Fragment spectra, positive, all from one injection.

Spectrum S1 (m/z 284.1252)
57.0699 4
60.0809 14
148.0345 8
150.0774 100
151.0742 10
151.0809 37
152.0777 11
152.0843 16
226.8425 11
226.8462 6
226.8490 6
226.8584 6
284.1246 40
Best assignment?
Tentative composition C11H16N5O4+. What was isolated is the M+2 isotope of that ion. Estimated probability 0.73. Collision energy 30.

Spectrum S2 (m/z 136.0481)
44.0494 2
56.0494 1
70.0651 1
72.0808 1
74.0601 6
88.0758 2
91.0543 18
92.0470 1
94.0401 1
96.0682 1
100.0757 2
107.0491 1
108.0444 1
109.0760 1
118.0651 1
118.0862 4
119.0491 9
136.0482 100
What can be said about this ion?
Composition C4H7N3NaO+; not identified further. Another ion of the same compound would help confirm this. Collision energy 30.

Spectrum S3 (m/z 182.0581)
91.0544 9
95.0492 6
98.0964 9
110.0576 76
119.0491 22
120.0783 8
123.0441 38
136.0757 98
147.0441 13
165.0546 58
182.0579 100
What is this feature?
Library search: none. No formula scored well. By mass alone: 123.0441 C7H7O2+, 98.0964 C6H12N+, 91.0544 C7H7+. Collision energy 30.
